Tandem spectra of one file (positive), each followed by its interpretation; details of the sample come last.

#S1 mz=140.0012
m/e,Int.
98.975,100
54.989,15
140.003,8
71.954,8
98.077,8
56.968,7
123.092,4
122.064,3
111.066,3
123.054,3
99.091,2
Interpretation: Reads as inorganic or metal-containing ion. (p = 0.80). It comes off at 1.5 min.

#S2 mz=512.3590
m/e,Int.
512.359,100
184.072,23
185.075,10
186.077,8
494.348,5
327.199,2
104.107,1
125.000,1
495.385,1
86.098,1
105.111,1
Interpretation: Neutral losses: H2O to 494.348. Small ions: 104.107 C5H14NO+. It comes off at 1.8 min.

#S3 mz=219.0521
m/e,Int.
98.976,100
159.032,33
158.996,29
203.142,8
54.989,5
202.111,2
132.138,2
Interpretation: Reads as metal adduct ion. (p = 0.60). It comes off at 2.2 min.

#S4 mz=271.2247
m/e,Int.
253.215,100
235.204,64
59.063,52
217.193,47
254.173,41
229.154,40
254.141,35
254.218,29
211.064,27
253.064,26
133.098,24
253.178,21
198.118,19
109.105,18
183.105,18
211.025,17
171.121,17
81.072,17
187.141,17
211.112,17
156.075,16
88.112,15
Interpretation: Neutral losses: H2O to 253.215, 2 H2O to 235.204, 3 H2O to 217.193. It comes off at 1.5 min.

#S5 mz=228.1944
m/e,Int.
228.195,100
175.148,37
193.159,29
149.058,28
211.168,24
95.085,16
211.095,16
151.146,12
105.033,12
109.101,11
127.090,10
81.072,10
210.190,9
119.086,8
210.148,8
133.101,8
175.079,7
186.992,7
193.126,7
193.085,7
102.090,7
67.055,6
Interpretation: [M+H]+ of C13H25NO2; best candidate, uncertain: 1-(heptan-2-ylamino)cyclopentane-1-carboxylic acid, CCCCCC(C)NC1(C(=O)O)CCCC1. It comes off at 2.3 min.

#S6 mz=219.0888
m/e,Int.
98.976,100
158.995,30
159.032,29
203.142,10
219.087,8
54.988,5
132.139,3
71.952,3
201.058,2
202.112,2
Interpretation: Reads as metal adduct ion. (p = 0.71). It comes off at 1.5 min.

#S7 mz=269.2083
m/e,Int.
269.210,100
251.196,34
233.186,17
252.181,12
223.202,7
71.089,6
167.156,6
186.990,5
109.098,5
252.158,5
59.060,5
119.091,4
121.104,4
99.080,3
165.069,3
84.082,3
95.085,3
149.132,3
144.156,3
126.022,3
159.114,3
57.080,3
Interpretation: Ion formula C16H29O3+; adduct and structure open. This scan alone may not settle the call. It comes off at 2.2 min.

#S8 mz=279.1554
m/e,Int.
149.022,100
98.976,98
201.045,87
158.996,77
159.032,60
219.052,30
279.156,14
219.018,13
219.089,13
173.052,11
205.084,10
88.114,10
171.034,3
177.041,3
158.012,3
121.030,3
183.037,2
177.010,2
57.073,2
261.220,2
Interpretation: Reads as calcium adduct ion (CaC10H27N2O4+). (p = 0.73). It comes off at 2.1 min.

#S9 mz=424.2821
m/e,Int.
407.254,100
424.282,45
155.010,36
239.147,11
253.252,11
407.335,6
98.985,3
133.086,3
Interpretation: Neutral losses: NH3 to 407.254. Ranked ion formulas (unconfirmed): C20H43NO6P+ (score 0.79, explains 83%). Assuming C20H43NO6P+: fragment formulas: 407.254 C20H40O6P+, 253.252 C17H33O+, 155.010 C3H8O5P+. It comes off at 1.8 min.

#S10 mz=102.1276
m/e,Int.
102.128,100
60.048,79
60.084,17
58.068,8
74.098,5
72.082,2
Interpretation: Tentative composition C6H16N+. It comes off at 1.5 min.

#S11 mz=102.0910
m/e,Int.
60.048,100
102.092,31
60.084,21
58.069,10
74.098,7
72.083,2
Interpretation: Tentative composition C5H12NO+. It comes off at 2.3 min.

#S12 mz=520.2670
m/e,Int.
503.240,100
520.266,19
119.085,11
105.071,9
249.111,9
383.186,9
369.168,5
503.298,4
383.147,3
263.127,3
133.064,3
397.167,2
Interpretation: Tentative composition C31H38NO6+. (p = 0.58). It comes off at 1.7 min.
Annotated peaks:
- 520.266 precursor
- 503.240 C31H35O6+ (loss of NH3)
- 383.186 C23H27O5+
- 369.168 C22H25O5+
- 249.111 C14H17O4+
- 119.085 C9H11+
- 105.071 C8H9+

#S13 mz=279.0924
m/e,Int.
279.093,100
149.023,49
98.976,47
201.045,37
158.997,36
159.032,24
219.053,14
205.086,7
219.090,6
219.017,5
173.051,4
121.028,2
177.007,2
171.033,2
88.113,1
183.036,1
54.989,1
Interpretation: Ion formula C18H16OP+; adduct and structure open. Some main peaks are unassigned, so the spectrum may be mixed. It comes off at 1.5 min.

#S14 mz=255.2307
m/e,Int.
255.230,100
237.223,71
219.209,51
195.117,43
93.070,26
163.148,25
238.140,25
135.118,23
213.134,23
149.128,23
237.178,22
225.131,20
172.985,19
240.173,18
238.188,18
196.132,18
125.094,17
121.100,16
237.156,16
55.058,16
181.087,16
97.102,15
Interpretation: Ion formula C16H31O2+; adduct and structure open. It comes off at 1.5 min.

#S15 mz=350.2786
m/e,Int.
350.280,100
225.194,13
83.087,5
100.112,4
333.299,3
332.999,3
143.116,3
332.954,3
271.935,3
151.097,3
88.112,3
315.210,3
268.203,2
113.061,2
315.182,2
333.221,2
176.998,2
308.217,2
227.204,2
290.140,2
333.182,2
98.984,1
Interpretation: Ion formula C20H36N3O2+; adduct and structure open. This scan alone may not settle the call. It comes off at 1.6 min.

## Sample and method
Sample metadata: run type: standard; material: standard lipid mix
Data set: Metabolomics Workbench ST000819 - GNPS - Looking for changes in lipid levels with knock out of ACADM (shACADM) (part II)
